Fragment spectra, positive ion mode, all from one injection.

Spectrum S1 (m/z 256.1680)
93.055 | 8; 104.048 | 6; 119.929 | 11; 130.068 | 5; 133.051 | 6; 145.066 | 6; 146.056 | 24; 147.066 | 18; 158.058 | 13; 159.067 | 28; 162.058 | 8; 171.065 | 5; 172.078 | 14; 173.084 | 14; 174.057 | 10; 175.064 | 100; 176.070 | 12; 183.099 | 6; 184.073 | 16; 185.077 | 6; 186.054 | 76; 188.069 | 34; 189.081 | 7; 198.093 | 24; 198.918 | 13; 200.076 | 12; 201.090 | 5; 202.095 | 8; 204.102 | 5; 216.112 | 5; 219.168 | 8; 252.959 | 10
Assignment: Ion formula probably C17H22NO+. A better scan would help confirm this. Much of the strong signal is not assigned to this ion. Elutes at 4.2 min.

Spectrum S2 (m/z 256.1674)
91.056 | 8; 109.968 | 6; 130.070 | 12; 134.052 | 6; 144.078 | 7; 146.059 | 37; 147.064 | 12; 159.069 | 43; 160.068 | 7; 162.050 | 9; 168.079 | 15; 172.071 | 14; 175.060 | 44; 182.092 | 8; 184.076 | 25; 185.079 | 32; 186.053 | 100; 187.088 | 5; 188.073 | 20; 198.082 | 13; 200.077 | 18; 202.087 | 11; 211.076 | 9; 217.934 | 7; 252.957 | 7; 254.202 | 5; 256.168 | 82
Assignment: Ion formula probably C17H22NO+. Much of the strong signal is not assigned to this ion. Elutes at 4.3 min.

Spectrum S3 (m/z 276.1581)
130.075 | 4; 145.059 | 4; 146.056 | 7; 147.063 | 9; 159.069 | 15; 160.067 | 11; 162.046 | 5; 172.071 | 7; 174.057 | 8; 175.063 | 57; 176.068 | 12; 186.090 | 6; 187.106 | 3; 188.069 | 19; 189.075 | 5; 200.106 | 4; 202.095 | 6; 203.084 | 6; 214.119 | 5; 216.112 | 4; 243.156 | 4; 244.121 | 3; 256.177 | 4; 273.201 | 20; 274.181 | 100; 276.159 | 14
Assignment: Ion C16H22NO3+, likely [M+H]+ of C16H21NO3; structure open. Much of the strong signal is not assigned to this ion. Elutes at 4.3 min.

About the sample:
Sample origin: Pseudomonas aeruginosa
Instrument: microTOF LC
Study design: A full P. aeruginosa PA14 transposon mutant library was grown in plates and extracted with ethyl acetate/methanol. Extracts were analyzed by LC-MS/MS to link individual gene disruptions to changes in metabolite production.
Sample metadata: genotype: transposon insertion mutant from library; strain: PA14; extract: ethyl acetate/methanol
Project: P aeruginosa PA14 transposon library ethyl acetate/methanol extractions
